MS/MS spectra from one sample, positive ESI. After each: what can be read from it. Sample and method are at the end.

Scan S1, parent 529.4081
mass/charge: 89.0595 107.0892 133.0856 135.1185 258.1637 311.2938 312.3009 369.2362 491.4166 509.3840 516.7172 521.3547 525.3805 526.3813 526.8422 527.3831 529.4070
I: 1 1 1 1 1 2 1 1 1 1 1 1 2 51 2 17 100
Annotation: Best ion formula, uncertain: C30H57O7+. Another ion of the same compound would help confirm this. Observed at 455 s.

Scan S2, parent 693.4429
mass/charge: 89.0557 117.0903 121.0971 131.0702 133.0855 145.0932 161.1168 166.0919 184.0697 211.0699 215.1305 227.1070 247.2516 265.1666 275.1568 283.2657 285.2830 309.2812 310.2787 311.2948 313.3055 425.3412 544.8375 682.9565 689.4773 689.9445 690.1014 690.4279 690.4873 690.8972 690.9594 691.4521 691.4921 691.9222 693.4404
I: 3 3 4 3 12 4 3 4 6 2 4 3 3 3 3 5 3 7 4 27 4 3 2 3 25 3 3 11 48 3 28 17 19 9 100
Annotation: Fragments with one fitting formula: 161.1168 C8H17O3+, 133.0855 C6H13O3+, 131.0702 C6H11O3+, 121.0971 C4H13N2O2+. Often a marker: 133.0855 (polyethylene glycol unit); isomers are possible. Observed at 456 s.

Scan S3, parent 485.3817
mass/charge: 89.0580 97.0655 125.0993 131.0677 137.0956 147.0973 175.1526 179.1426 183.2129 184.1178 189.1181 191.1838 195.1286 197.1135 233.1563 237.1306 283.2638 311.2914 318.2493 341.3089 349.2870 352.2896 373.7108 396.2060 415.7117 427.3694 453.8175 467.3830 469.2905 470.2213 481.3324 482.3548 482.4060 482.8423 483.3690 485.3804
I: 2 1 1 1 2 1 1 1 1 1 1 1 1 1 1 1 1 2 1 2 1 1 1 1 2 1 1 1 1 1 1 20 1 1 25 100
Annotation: Best ion formula, uncertain: C26H54NaO6+. This scan alone may not settle the call. Observed at 457 s.

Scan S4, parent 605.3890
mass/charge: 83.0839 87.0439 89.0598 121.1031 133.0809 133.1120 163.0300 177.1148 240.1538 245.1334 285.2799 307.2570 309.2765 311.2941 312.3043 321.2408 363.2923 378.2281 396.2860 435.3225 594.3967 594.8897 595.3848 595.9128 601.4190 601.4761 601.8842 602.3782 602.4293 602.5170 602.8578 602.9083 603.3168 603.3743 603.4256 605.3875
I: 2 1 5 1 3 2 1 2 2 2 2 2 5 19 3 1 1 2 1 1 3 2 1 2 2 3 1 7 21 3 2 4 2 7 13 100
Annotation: Fragments with one fitting formula: 89.0598 C4H9O2+, 87.0439 C4H7O2+. Often a marker: 89.0598 (polyethylene glycol unit); isomers are possible. Observed at 460 s.

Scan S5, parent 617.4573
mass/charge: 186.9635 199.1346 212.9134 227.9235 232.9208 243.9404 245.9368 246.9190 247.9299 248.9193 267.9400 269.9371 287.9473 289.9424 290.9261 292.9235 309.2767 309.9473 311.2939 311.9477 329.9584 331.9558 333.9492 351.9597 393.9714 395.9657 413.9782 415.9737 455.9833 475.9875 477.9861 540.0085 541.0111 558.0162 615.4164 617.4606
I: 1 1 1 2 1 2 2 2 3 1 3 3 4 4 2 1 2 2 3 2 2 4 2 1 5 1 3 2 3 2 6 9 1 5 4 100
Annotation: Best ion formula, uncertain: C32H66NaO9+. Another ion of the same compound would help confirm this. Observed at 461 s.

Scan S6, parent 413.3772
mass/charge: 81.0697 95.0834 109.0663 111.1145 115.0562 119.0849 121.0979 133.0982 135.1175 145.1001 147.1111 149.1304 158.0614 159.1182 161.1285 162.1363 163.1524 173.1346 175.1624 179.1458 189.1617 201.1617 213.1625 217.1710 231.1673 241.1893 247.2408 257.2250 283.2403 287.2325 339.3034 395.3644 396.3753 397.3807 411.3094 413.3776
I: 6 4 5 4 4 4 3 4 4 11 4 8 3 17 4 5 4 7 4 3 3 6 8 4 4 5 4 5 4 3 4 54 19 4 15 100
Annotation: Ion formula C29H49O+; adduct and structure open. Observed at 463 s.

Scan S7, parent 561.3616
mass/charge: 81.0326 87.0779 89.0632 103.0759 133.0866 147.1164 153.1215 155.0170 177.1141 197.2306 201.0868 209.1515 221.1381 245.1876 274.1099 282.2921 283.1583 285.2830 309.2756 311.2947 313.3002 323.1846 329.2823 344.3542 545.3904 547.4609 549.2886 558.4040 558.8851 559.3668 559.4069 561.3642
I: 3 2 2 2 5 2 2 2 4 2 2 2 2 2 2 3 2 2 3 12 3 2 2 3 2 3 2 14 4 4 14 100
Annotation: Fragments with one fitting formula: 147.1164 C11H15+, 103.0759 C5H11O2+. Observed at 463 s.

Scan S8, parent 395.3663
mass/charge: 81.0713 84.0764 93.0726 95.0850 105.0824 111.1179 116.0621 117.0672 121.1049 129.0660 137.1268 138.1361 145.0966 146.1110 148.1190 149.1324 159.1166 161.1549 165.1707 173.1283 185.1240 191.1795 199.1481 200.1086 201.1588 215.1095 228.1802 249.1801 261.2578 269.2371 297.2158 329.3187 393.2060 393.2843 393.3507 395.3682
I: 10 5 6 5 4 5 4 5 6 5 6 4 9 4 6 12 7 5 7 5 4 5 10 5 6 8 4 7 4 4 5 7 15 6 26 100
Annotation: Best ion formula, uncertain: C29H47+. This scan alone may not settle the call. Observed at 463 s.

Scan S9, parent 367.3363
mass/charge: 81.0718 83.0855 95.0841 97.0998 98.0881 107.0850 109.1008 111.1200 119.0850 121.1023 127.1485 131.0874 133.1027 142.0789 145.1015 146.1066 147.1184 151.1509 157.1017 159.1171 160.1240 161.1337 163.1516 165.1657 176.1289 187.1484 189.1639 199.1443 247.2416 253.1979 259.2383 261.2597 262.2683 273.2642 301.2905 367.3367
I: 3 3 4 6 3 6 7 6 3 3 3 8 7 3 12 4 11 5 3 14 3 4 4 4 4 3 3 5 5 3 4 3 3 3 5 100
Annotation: Ion formula C27H43+; adduct and structure open. Observed at 464 s.

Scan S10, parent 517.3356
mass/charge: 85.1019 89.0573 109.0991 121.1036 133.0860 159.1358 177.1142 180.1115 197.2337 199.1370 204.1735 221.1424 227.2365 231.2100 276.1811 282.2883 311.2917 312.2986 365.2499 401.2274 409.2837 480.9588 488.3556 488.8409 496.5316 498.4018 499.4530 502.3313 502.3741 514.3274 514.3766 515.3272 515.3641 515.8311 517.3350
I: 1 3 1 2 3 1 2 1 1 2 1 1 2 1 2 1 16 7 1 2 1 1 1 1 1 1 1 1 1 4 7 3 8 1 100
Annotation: Best ion formula, uncertain: C27H49O9+. This scan alone may not settle the call. Observed at 464 s.

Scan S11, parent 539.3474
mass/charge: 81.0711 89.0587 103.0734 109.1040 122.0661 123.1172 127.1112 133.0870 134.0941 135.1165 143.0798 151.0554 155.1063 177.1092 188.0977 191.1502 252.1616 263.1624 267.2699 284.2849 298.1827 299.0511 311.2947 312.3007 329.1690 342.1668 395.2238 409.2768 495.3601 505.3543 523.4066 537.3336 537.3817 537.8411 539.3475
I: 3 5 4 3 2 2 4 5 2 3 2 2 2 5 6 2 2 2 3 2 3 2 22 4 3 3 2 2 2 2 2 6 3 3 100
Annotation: Fragments with one fitting formula: 155.1063 C9H15O2+, 135.1165 C10H15+, 123.1172 C9H15+. Observed at 464 s.

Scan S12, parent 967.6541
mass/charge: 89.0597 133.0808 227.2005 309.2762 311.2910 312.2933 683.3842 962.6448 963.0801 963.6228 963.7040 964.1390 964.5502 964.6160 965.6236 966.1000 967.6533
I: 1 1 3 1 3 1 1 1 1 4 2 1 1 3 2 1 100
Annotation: Best ion formula, uncertain: C48H96NaO17+. Another ion of the same compound would help confirm this. Observed at 465 s.

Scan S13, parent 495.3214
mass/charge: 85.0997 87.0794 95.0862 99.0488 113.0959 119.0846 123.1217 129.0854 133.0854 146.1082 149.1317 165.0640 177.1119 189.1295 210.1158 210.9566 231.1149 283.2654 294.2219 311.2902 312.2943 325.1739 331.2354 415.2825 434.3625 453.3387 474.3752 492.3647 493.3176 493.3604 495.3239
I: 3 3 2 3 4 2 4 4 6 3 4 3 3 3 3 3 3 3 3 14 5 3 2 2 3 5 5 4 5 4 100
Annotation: Fragments with one fitting formula: 149.1317 C11H17+, 119.0846 C9H11+, 113.0959 C7H13O+. Observed at 465 s.

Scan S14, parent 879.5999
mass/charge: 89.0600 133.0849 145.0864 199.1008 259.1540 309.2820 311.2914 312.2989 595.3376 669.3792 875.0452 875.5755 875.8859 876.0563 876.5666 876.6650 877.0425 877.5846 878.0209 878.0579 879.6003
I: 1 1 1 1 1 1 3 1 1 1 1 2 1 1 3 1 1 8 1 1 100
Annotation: Best ion formula, uncertain: C44H88NaO15+. Another ion of the same compound would help confirm this. Observed at 466 s.

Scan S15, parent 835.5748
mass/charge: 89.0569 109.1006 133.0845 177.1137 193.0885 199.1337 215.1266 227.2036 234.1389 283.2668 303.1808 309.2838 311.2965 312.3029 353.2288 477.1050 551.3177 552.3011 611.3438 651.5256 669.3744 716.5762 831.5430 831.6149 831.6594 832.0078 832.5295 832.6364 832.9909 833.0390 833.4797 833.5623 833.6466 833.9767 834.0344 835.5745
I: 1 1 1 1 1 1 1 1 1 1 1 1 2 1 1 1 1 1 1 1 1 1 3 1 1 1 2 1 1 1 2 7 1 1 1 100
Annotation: Best ion formula, uncertain: C42H84NaO14+. Another ion of the same compound would help confirm this. Observed at 467 s.

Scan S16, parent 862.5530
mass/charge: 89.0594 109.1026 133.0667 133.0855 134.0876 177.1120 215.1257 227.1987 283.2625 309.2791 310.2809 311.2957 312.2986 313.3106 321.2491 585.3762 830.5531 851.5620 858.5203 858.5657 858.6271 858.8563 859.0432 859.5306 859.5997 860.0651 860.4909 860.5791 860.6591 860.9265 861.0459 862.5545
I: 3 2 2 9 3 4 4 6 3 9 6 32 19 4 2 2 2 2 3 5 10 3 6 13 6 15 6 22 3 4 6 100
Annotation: Fragments with one fitting formula: 133.0855 C6H13O3+, 89.0594 C4H9O2+. Often a marker: 133.0855 (polyethylene glycol unit); isomers are possible. Observed at 467 s.
